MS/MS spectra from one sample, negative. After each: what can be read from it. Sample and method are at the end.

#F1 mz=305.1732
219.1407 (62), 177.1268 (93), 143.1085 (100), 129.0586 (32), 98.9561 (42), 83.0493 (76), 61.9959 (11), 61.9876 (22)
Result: Ion formula probably C16H26NaO4-. Another ion of the same compound would help confirm this. Elutes at 67 s. Collision energy 30.
Peaks: m/z 143.1085 C8H15O2- (loss of C8H11NaO2); m/z 219.1407 C14H19O2- (loss of C2H7NaO2)

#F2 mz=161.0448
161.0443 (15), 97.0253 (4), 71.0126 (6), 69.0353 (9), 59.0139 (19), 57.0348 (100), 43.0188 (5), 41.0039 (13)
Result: C6H9O5-; most likely C6H10O5 as [M-H]-. No structure assigned. Elutes at 70 s. Collision energy 30.
Ranked candidates for C6H10O5 [M-H]-: 5,6-dihydroxy-2-oxohexanoic acid, O=C(O)C(=O)CCC(O)CO, p=0.07; 1,6-anhydro-b-glucose, OC1C2COC(O2)C(O)C1O, p=0.04; 3-hydroxy-5-(hydroxymethyl)oxolane-3-carboxylic acid, O=C(O)C1(O)COC(CO)C1, p=0.03; something else, p=0.86
Peaks: m/z 41.0039 C2HO- (loss of C4H8O4); m/z 43.0188 C2H3O- (loss of C4H6O4); m/z 57.0348 C3H5O- (loss of C3H4O4); m/z 59.0139 C2H3O2- (loss of C4H6O3); m/z 69.0353 C4H5O- (loss of C2H4O4); m/z 71.0126 C3H3O2- (loss of C3H6O3); m/z 161.0443 precursor

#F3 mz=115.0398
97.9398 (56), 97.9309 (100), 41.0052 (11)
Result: Ion formula probably C5H7O3-. This scan alone may not settle the call. Much of the strong signal is not assigned to this ion. The spectrum may be mixed. Elutes at 73 s. Collision energy 30.

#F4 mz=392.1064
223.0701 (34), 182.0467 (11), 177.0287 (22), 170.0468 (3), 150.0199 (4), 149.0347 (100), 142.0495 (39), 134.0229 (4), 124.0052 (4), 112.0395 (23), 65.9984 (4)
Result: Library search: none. Formula candidates: C17H18N3O8- 0.37. Elutes at 73 s. Collision energy 30.

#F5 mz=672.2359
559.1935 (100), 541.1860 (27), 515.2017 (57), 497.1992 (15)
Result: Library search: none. No confident formula. Elutes at 72 s. Collision energy 30.

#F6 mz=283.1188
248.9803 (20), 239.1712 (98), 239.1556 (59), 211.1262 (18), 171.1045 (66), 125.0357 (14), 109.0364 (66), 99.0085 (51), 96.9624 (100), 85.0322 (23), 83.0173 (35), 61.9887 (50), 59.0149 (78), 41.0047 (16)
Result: Ion formula probably C14H19O6-. This scan alone may not settle the call. The spectrum may be mixed. Elutes at 76 s. Collision energy 30.

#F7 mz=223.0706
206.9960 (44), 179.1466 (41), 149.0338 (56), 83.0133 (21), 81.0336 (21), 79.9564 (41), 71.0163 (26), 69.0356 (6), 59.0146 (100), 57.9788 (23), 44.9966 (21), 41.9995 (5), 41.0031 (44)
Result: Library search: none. Formula candidates: C10H11N2O4- 0.89. The first would be C10H12N2O4 as [M-H]-. Under C10H11N2O4-: fragments: 149.0338 C7H5N2O2-, 83.0133 C4H3O2-, 81.0336 C5H5O-, 69.0356 C4H5O-, 59.0146 C2H3O2-, 44.9966 CHO2-, 41.9995 CNO-, 41.0031 C2HO-. Elutes at 70 s. Collision energy 30.

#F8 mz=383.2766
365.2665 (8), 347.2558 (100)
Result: C22H39O5-; most likely C22H40O5 as [M-H]-. No structure assigned. Class: Fatty Acyls. The spectrum may be mixed. Elutes at 64 s. Collision energy 30.
Ranked candidates for C22H40O5 [M-H]-: 17,20-dimethyl Prostaglandin F1-alpha, CCCCC(C)CC(O)C=CC1C(O)CC(O)C1CCCCCCC(=O)O, p=0.29; CCCCCC(O)CCC1C(O)CC(=O)C1CCCCCCCCC(=O)O (in silico), p=0.04; something else, p=0.67
Peaks: m/z 347.2558 C22H35O3- (loss of 2 H2O); m/z 365.2665 C22H37O4- (loss of H2O)

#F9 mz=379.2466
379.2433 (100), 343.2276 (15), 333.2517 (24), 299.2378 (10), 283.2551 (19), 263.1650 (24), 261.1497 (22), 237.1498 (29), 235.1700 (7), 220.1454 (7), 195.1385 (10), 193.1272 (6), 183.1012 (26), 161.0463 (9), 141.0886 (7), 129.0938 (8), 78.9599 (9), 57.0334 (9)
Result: Ion formula probably C22H35O5-. Class: Fatty Acyls. Elutes at 74 s. Collision energy 30.
Peaks: m/z 57.0334 C3H5O-; m/z 161.0463 C6H9O5-; m/z 183.1012 C10H15O3- (loss of C12H20O2); m/z 195.1385 C12H19O2- (loss of C10H16O3); m/z 235.1700 C15H23O2- (loss of C7H12O3); m/z 237.1498 C14H21O3- (loss of C8H14O2); m/z 261.1497 C16H21O3- (loss of C6H14O2); m/z 263.1650 C16H23O3- (loss of C6H12O2); m/z 299.2378 C21H31O- (loss of CH4O4); m/z 343.2276 C22H31O3- (loss of 2 H2O)

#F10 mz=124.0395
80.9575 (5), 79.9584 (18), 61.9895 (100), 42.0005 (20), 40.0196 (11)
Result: Ion formula probably C6H6NO2-. This scan alone may not settle the call. Much of the strong signal is not assigned to this ion. Elutes at 69 s. Collision energy 30.

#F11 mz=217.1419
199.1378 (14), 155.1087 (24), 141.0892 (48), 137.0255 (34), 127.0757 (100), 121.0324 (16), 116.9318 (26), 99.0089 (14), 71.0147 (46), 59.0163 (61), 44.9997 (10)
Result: The ion is C11H21O4-. Much of the strong signal is not assigned to this ion. Elutes at 75 s. Collision energy 30.

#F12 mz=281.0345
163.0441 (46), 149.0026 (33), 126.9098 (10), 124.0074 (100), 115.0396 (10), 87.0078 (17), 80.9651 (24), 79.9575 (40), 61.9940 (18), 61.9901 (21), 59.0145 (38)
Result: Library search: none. Formula candidates: C10H9N4O4S- 0.34; C8H14N2O5PS- 0.08. Fragments with one fitting formula: 87.0078 C3H3O3-, 59.0145 C2H3O2-. The spectrum may be mixed. Elutes at 72 s. Collision energy 30.

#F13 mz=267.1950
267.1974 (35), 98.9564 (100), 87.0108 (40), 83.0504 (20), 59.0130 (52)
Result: Ion formula probably C16H27O3-. This scan alone may not settle the call. The spectrum may be mixed. Elutes at 71 s. Collision energy 30.

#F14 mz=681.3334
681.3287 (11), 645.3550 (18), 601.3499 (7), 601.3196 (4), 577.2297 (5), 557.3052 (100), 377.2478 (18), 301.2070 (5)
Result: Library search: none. Formula candidates: C41H49ClF3O3- 0.14. Neutral losses: HCl to 645.3550. Elutes at 67 s. Collision energy 30.

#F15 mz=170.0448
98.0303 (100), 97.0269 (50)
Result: Ion formula probably C7H8NO4-. Another ion of the same compound would help confirm this. Much of the strong signal is not assigned to this ion. Elutes at 70 s. Collision energy 30.

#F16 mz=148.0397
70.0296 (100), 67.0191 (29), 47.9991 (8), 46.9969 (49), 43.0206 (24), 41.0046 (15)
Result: The ion is C8H6NO2-. This scan alone may not settle the call. The spectrum may be mixed. Elutes at 67 s. Collision energy 30.

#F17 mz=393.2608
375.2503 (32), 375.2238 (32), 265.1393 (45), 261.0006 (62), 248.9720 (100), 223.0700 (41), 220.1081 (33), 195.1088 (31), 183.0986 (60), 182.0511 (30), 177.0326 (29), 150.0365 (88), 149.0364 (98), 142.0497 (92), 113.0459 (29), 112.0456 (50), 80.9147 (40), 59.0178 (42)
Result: Ion formula probably C23H37O5-. Much of the strong signal is not assigned to this ion. The spectrum may be mixed. Elutes at 65 s. Collision energy 30.

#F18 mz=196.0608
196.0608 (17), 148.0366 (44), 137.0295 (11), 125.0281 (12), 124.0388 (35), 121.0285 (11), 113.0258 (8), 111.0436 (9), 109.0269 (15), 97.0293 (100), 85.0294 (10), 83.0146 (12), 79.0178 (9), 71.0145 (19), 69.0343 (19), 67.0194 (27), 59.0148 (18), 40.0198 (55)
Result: C9H10NO4-; most likely C9H11NO4 as [M-H]-. No structure assigned. Elutes at 73 s. Collision energy 30.
Peaks: m/z 40.0198 C2H2N- (loss of C7H8O4); m/z 59.0148 C2H3O2- (loss of C7H7NO2); m/z 67.0194 C4H3O- (loss of C5H7NO3); m/z 69.0343 C4H5O- (loss of C5H5NO3); m/z 71.0145 C3H3O2- (loss of C6H7NO2); m/z 79.0178 C5H3O- (loss of C4H7NO3); m/z 83.0146 C4H3O2- (loss of C5H7NO2); m/z 85.0294 C4H5O2- (loss of C5H5NO2); m/z 97.0293 C5H5O2- (loss of C4H5NO2); m/z 111.0436 C6H7O2- (loss of C3H3NO2); m/z 113.0258 C5H5O3- (loss of C4H5NO); m/z 121.0285 C7H5O2- (loss of C2H5NO2); m/z 124.0388 C6H6NO2- (loss of C3H4O2); m/z 196.0608 precursor

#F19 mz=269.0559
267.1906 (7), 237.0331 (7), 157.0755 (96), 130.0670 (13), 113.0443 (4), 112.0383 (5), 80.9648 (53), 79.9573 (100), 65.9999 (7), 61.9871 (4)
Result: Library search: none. Formula candidates: C11H13N2O4S- 0.20. The spectrum may be mixed. Elutes at 64 s. Collision energy 30.

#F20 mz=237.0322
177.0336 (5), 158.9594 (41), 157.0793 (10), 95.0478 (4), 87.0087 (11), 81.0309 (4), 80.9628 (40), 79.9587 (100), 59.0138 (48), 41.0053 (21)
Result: Ion formula probably C10H9N2O3S-. Elutes at 66 s. Collision energy 30.
Ranked candidates for C10H10N2O3S [M-H]-: 3,4-diaminonaphthalene-1-sulfonic acid, Nc1cc(S(=O)(=O)O)c2ccccc2c1N, p=0.13; something else, p=0.87
Peaks: m/z 59.0138 C2H3O2- (loss of C8H6N2OS); m/z 87.0087 C3H3O3- (loss of C7H6N2S)

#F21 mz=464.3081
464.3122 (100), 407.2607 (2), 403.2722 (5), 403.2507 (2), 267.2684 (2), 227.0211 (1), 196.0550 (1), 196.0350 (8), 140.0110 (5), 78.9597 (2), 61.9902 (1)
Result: Ion formula probably C23H47NO6P-. Elutes at 68 s. Collision energy 30.

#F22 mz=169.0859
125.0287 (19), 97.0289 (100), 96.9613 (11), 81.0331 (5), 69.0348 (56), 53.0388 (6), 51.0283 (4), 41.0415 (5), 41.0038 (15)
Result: Ion formula probably C9H13O3-. Possibly formed in the source. The spectrum may be mixed. Elutes at 65 s. Collision energy 30.
Peaks: m/z 41.0038 C2HO- (loss of C7H12O2); m/z 53.0388 C4H5- (loss of C5H8O3); m/z 69.0348 C4H5O- (loss of C5H8O2); m/z 81.0331 C5H5O- (loss of C4H8O2); m/z 97.0289 C5H5O2- (loss of C4H8O)

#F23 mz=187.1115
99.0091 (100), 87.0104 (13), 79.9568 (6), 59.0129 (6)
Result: Ion formula probably C13H15O-. Possibly formed in the source. Much of the strong signal is not assigned to this ion. The spectrum may be mixed. Elutes at 72 s. Collision energy 30.

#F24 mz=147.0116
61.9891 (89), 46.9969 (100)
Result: Ion formula probably C5H7O3S-. The spectrum may be mixed. Elutes at 67 s. Collision energy 30.
Peaks: m/z 46.9969 CH3S- (loss of C4H4O3)

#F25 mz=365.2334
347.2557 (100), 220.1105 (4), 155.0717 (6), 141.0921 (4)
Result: Ion formula probably C21H33O5-. Another ion of the same compound would help confirm this. Much of the strong signal is not assigned to this ion. Elutes at 74 s. Collision energy 30.

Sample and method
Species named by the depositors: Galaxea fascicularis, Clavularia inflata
Instrument: ABI Sciex 6600 TripleTOF
Sample: time: 72 h; method: HILIC, negative mode; treatment: control (27 °C); material: whole coral holobiont; chromatography: HILIC; ACQUITY UPLC BEH Amide (100 x 2.1mm,1.7um)
Dataset: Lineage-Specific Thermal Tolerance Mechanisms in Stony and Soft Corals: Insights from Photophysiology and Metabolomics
